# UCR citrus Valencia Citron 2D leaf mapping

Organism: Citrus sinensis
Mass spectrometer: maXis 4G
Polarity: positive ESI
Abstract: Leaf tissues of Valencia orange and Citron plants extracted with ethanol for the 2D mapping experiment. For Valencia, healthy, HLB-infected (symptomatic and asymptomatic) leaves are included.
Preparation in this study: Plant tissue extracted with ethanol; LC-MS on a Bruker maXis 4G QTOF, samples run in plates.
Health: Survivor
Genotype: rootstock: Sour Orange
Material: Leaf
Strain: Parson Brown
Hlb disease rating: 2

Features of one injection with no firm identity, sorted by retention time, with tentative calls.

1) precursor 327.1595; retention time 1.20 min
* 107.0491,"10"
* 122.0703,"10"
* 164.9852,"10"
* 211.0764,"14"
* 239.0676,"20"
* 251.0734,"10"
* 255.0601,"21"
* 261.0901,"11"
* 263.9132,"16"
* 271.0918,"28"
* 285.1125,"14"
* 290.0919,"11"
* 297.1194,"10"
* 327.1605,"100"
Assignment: Best ion formula, uncertain: C20H23O4+.

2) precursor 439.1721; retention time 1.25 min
* 127.0371,"10"
* 132.0821,"6" <C9H10N+>
* 145.0477,"9"
* 148.0750,"22" <C9H10NO+>
* 160.0765,"75" <C10H10NO+>
* 161.0801,"16"
* 172.0772,"6"
* 191.1183,"6" <C11H15N2O+>
* 202.0841,"10"
* 275.0591,"7"
* 353.1739,"9"
* 395.1851,"7"
* 413.0537,"8"
* 439.1740,"100" <C20H27N2O9+ (precursor)>
Assignment: Likely formula C20H26N2O9 ([M+H]+, ion C20H27N2O9+). A better scan would help confirm this.
Structure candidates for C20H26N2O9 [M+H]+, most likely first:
- CNCCc1c[nH]c2ccc(OC3OC(COC(=O)CC(=O)O)C(O)C(O)C3O)cc12 (in silico) (0.16)
- something else (0.84)

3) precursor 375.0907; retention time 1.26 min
* 119.0479,"2"
* 127.0378,"3"
* 147.0440,"18" <C9H7O2+>
* 148.0465,"4"
* 151.0397,"4" <C8H7O3+>
* 179.0702,"2" <C10H11O3+>
* 185.0115,"2"
* 211.0952,"2"
* 245.0655,"3" <C10H13O7+>
* 289.0542,"34"
* 290.0583,"3"
* 358.2283,"2"
* 373.1117,"8"
* 375.0906,"100" <C13H20NaO11+ (precursor)>
Assignment: Likely formula C13H20O11 ([M+Na]+, ion C13H20NaO11+). A better scan would help confirm this.
Structure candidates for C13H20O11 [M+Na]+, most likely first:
- CC(C)(OC1OC(COC(=O)CC(=O)O)C(O)C(O)C1O)C(=O)O (in silico) (0.12)
- something else (0.88)

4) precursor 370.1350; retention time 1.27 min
* 85.0290,"36" <C4H5O2+>
* 105.0188,"62" <C3H5O4+>
* 127.0395,"71" <C6H7O3+>
* 145.0498,"71" <C6H9O4+>
* 153.0543,"26" <C8H9O3+>
* 159.0265,"21"
* 177.0553,"66" <C10H9O3+>
* 195.0626,"20"
* 206.0443,"24" <C10H8NO4+>
* 217.0508,"35"
* 231.0494,"55"
* 249.0617,"100" <C9H13O8+>
* 293.0679,"20"
* 370.1369,"28" <C13H24NO11+ (precursor)>
Assignment: Ion formula C13H24NO11+; adduct and structure open. A better scan would help confirm this.

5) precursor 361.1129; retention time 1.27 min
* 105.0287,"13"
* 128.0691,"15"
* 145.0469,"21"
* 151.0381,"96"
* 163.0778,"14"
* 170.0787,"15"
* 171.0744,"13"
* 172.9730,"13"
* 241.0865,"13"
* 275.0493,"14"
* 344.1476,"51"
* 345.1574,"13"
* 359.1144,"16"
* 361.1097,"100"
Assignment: Best ion formula, uncertain: C15H21O10+. The call may need more than this one scan. Some main peaks are unassigned, so the spectrum may be mixed.

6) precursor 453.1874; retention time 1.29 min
* 85.0293,"3" <C4H5O2+>
* 132.0799,"2" <C9H10N+>
* 160.0771,"20"
* 161.0818,"2"
* 174.9660,"2"
* 202.0861,"5" <C12H12NO2+>
* 205.1351,"6" <C12H17N2O+>
* 217.0910,"2"
* 229.0854,"3" <C14H13O3+>
* 272.1431,"2" <C20H18N+>
* 280.0866,"1"
* 297.0077,"2"
* 409.1967,"5" <C20H29N2O7+ loss of CO2>
* 453.1887,"100" <C21H29N2O9+ (precursor)>
Assignment: Likely formula C21H28N2O9 ([M+H]+, ion C21H29N2O9+). A better scan would help confirm this.
Structure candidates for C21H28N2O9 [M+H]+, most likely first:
- CN(C)CCc1c[nH]c2ccc(OC3OC(COC(=O)CC(=O)O)C(O)C(O)C3O)cc12 (in silico) (0.10)
- CN(C)CCc1c[nH]c2cccc(OC3OC(COC(=O)CC(=O)O)C(O)C(O)C3O)c12 (in silico) (0.05)
- something else (0.85)

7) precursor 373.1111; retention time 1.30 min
* 105.0342,"3" <C7H5O+>
* 145.0328,"2"
* 147.0461,"8"
* 163.0376,"4"
* 177.0569,"4"
* 245.0632,"3"
* 287.1053,"3"
* 289.0528,"12"
* 327.1625,"7"
* 328.1702,"3"
* 329.1220,"20" <C13H22NaO8+ loss of CO2>
* 330.1306,"3"
* 371.1736,"4"
* 373.1104,"100" <C14H22NaO10+ (precursor)>
Assignment: Best ion formula, uncertain: C14H22NaO10+. A better scan would help confirm this.

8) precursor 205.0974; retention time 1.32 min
* 77.0415,"9"
* 117.0572,"7"
* 132.0812,"12" <C9H10N+ loss of C2H3NO2>
* 144.0841,"17"
* 146.0607,"34" <C9H8NO+ loss of C2H5NO>
* 147.0628,"11"
* 159.0944,"11"
* 170.0415,"7"
* 170.0597,"12" <C11H8NO+ loss of H2O + NH3>
* 177.0038,"10"
* 188.0697,"100" <C11H10NO2+ loss of NH3>
* 189.0727,"8"
* 202.0460,"7"
* 205.0977,"10" <C11H13N2O2+ (precursor)>
Assignment: Likely Tryptophan, NC(Cc1c[nH]c2ccccc12)C(=O)O (C11H12N2O2, [M+H]+). A better scan would help confirm this.
Structure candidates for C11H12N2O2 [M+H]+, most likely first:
- Tryptophan, NC(Cc1c[nH]c2ccccc12)C(=O)O (0.87)
- something else (0.13)

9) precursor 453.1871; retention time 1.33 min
* 105.0306,"11" <C2H5N2O3+>
* 127.0394,"7" <C6H7O3+>
* 147.0465,"11"
* 160.0742,"33" <C10H10NO+>
* 177.0531,"19" <C10H9O3+>
* 178.0487,"7" <C9H8NO3+>
* 208.1043,"8"
* 229.0909,"10" <C7H17O8+>
* 242.0956,"8" <C18H12N+>
* 255.0784,"7"
* 285.1013,"10"
* 408.1384,"9"
* 409.1965,"14" <C20H29N2O7+ loss of CO2>
* 453.1866,"100" <C21H29N2O9+ (precursor)>
Assignment: Likely formula C21H28N2O9 ([M+H]+, ion C21H29N2O9+). A better scan would help confirm this.
Structure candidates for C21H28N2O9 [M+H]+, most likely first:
- CN(C)CCc1c[nH]c2ccc(OC3OC(COC(=O)CC(=O)O)C(O)C(O)C3O)cc12 (in silico) (0.10)
- CN(C)CCc1c[nH]c2cccc(OC3OC(COC(=O)CC(=O)O)C(O)C(O)C3O)c12 (in silico) (0.05)
- something else (0.85)

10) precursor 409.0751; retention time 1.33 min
* 81.0313,"10" <C3H6NaO+>
* 83.0475,"19" <C3H8NaO+>
* 105.0231,"5"
* 127.0365,"6" <C4H8NaO3+>
* 145.0285,"6" <C9H5O2+>
* 177.0546,"23" <C10H9O3+>
* 199.0354,"19" <C10H8NaO3+>
* 227.0863,"5"
* 228.0649,"6"
* 233.0261,"12" <C6H10NaO8+>
* 245.1019,"28"
* 286.1080,"4"
* 288.0993,"4"
* 409.0741,"100" <C16H18NaO11+ (precursor)>
Assignment: Ion formula C16H18NaO11+; adduct and structure open. A better scan would help confirm this.

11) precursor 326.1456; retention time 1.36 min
* 85.0287,"53" <C4H5O2+>
* 97.0279,"18" <C5H5O2+>
* 105.0176,"69" <C3H5O4+>
* 105.0342,"17" <C7H5O+>
* 117.0920,"34" <C6H13O2+>
* 127.0407,"27"
* 162.0551,"100" <C9H8NO2+>
* 187.0740,"18"
* 191.0681,"21"
* 213.0583,"18" <C6H13O8+>
* 222.0473,"16"
* 249.0584,"37" <C9H13O8+ loss of C3H11NO>
* 311.1165,"21"
* 326.1418,"20" <C12H24NO9+ (precursor)>
Assignment: Best ion formula, uncertain: C12H24NO9+. A better scan would help confirm this.

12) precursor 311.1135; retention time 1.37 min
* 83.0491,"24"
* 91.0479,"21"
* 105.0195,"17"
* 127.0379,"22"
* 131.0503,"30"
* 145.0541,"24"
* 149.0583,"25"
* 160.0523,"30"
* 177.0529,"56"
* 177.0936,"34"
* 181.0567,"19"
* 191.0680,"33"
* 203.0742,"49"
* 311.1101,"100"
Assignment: Best ion formula, uncertain: C15H19O7+. A better scan would help confirm this.

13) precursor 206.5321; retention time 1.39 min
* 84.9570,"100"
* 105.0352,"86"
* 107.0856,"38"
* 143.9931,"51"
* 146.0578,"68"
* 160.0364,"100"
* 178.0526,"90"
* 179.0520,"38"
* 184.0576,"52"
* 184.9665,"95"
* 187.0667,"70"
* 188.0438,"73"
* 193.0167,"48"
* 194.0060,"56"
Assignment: Unknown.

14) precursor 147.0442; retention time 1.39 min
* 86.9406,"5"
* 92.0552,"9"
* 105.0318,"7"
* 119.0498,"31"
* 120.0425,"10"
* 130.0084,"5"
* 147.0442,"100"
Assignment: Ion formula C9H7O2+; adduct and structure open.

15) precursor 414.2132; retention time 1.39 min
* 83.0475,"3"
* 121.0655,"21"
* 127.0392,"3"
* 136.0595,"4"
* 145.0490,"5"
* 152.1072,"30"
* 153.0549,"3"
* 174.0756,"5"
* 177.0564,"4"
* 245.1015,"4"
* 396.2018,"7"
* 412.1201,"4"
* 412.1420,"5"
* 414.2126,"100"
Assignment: Losses from the precursor: H2O to 396.2018.

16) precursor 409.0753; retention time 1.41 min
* 127.0406,"3"
* 136.0625,"9"
* 145.0263,"10" <C7H6NaO2+>
* 162.0529,"4"
* 177.0555,"58" <C10H9O3+ feruloyl acylium>
* 178.0576,"5"
* 199.0361,"20" <C10H8NaO3+>
* 217.0465,"3" <C10H10NaO4+>
* 219.0228,"3"
* 233.0274,"21"
* 234.0320,"4"
* 367.0991,"3"
* 391.1432,"3"
* 409.0761,"100" <C16H18NaO11+ (precursor)>
Assignment: Likely O-Feruloylgalactaric acid, COc1cc(C=CC(=O)OC(C(=O)O)C(O)C(O)C(O)C(=O)O)ccc1O (C16H18O11, [M+Na]+).
Structure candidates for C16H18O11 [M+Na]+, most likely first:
- O-Feruloylgalactaric acid, COc1cc(C=CC(=O)OC(C(=O)O)C(O)C(O)C(O)C(=O)O)ccc1O (0.80)
- something else (0.20)

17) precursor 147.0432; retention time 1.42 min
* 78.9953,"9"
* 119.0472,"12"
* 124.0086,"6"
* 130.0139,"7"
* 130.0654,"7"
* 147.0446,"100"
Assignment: Best ion formula, uncertain: C9H7O2+. A better scan would help confirm this.

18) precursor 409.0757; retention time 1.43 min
* 83.0485,"4" <C5H7O+>
* 105.0345,"6" <C7H5O+>
* 136.0642,"8"
* 143.1060,"4" <C8H15O2+>
* 145.0262,"9" <C7H6NaO2+>
* 162.0596,"6"
* 177.0559,"42" <C10H9O3+ feruloyl acylium>
* 178.0572,"7"
* 199.0369,"23"
* 215.0198,"4" <C8H7O7+>
* 219.0206,"6"
* 233.0261,"30" <C6H10NaO8+>
* 367.1017,"5"
* 409.0742,"100" <C16H18NaO11+ (precursor)>
Assignment: Likely O-Feruloylgalactaric acid, COc1cc(C=CC(=O)OC(C(=O)O)C(O)C(O)C(O)C(=O)O)ccc1O (C16H18O11, [M+Na]+). Likely class: Organooxygen compounds. A better scan would help confirm this.
Structure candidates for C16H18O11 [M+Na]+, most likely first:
- O-Feruloylgalactaric acid, COc1cc(C=CC(=O)OC(C(=O)O)C(O)C(O)C(O)C(=O)O)ccc1O (0.80)
- something else (0.20)

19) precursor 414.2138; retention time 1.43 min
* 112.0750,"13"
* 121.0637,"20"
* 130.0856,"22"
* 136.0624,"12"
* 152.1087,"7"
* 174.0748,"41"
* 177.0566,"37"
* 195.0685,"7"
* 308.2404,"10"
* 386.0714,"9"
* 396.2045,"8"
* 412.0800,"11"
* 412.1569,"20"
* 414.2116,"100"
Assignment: Losses from the precursor: H2O to 396.2045.

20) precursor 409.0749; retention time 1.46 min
* 127.0391,"3" <C6H7O3+>
* 136.0639,"2"
* 145.0283,"12" <C9H5O2+>
* 162.0383,"2"
* 177.0545,"43" <C10H9O3+>
* 178.0585,"4"
* 193.1204,"5"
* 199.0369,"21"
* 229.1471,"3"
* 233.0269,"17"
* 250.0160,"2"
* 281.0953,"3"
* 391.0710,"3"
* 409.0749,"100" <C16H18NaO11+ (precursor)>
Assignment: [M+Na]+ of C16H18O11; best candidate, uncertain: O-Feruloylgalactaric acid, COc1cc(C=CC(=O)OC(C(=O)O)C(O)C(O)C(O)C(=O)O)ccc1O.
Structure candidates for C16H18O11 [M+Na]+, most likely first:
- O-Feruloylgalactaric acid, COc1cc(C=CC(=O)OC(C(=O)O)C(O)C(O)C(O)C(=O)O)ccc1O (0.65)
- something else (0.35)

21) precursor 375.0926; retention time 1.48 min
* 83.0485,"3"
* 85.0248,"5"
* 97.0314,"4"
* 127.0388,"100" <C6H7O3+>
* 128.0449,"5"
* 137.0588,"4" <C8H9O2+>
* 147.0450,"6" <C9H7O2+>
* 177.0523,"7"
* 328.1619,"4"
* 329.1265,"6"
* 334.3514,"4"
* 373.1084,"28"
* 373.1829,"11"
* 375.0976,"8"
Assignment: Likely formula C15H18O11 ([M+H]+, ion C15H19O11+).
Structure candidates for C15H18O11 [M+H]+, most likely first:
- Cc1occc(=O)c1OC1OC(COC(=O)CC(=O)O)C(O)C(O)C1O (in silico) (0.15)
- something else (0.85)

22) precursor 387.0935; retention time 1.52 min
* 117.0323,"3"
* 145.0284,"21" <C9H5O2+>
* 177.0549,"100" <C10H9O3+>
* 178.0571,"10"
* 343.1361,"4"
Assignment: [M+H]+ of C16H18O11; best candidate, uncertain: O-Feruloylgalactaric acid, COc1cc(C=CC(=O)OC(C(=O)O)C(O)C(O)C(O)C(=O)O)ccc1O.
Structure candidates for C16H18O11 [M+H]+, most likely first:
- O-Feruloylgalactaric acid, COc1cc(C=CC(=O)OC(C(=O)O)C(O)C(O)C(O)C(=O)O)ccc1O (0.50)
- something else (0.50)

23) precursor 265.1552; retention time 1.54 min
* 145.0293,"21" <C9H5O2+>
* 149.0598,"7" <C9H9O2+>
* 177.0246,"7"
* 177.0557,"100" <C10H9O3+ feruloyl acylium>
* 178.0595,"8"
* 248.1125,"3"
* 265.1548,"84" <C14H21N2O3+ (precursor)>
Assignment: Likely Feruloylputrescine, COc1cc(C=CC(=O)NCCCCN)ccc1O (C14H20N2O3, [M+H]+). A better scan would help confirm this.
Structure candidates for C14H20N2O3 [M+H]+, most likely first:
- Feruloylputrescine, COc1cc(C=CC(=O)NCCCCN)ccc1O (0.74)
- something else (0.26)

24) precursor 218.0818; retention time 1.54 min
* 105.0331,"26" <C7H5O+>
* 116.9804,"3"
* 128.9876,"2"
* 132.0748,"3"
* 159.0015,"2"
* 167.0915,"3"
* 172.9566,"3"
* 173.0827,"8"
* 177.0094,"6"
* 190.0679,"4"
* 200.0757,"4"
* 205.0482,"2"
* 211.0094,"4"
* 218.0820,"100" <C12H12NO3+ (precursor)>
Assignment: Best ion formula, uncertain: C12H12NO3+.
Structure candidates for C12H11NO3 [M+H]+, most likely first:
- 4-(ethoxymethylene)-2-phenyloxazol-5-one, CCOC=C1N=C(c2ccccc2)OC1=O (0.15)
- something else (0.85)

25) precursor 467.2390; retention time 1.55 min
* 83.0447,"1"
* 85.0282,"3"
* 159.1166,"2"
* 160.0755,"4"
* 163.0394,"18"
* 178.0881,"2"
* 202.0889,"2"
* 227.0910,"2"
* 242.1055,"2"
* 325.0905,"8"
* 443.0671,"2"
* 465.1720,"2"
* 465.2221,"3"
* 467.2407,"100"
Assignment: Candidate ion formulas, none certain: C23H35N2O8+, score 0.12. Low-mass fragments fit 159.1166 C12H15+, 85.0282 C4H5O2+.

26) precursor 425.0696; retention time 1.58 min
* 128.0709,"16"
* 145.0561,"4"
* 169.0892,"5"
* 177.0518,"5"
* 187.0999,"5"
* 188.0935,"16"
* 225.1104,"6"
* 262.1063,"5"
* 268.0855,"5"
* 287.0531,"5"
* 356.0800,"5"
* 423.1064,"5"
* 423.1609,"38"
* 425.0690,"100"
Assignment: Ion formula C16H18NaO12+; adduct and structure open. Another ion of the same compound would help confirm this.

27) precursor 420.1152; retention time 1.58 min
* 105.0175,"32" <C3H5O4+>
* 105.0317,"45"
* 105.0490,"18"
* 127.0381,"76" <C6H7O3+>
* 128.0401,"21"
* 137.0614,"19"
* 145.0514,"67"
* 151.0389,"17" <C8H7O3+>
* 159.0045,"16"
* 169.0766,"17"
* 202.0865,"16" <C12H12NO2+>
* 231.0481,"100" <C9H11O7+>
* 239.1263,"26" <C13H19O4+>
* 249.0648,"24"
Assignment: Best ion formula, uncertain: C16H22NO12+. A better scan would help confirm this.

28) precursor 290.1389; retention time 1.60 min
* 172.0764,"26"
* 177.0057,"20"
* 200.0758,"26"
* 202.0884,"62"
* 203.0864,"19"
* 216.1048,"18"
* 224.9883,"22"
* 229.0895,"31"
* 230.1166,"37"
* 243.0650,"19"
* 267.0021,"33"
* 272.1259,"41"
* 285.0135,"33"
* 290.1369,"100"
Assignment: Likely formula C16H19NO4 ([M+H]+, ion C16H20NO4+). Some main peaks are unassigned, so the spectrum may be mixed.

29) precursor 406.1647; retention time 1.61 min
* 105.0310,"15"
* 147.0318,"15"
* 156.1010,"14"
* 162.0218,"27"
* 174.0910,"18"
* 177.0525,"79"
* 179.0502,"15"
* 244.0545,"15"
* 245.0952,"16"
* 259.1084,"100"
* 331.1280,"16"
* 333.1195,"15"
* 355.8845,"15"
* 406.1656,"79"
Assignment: Best ion formula, uncertain: C24H24NO5+. A better scan would help confirm this. Some main peaks are unassigned, so the spectrum may be mixed.
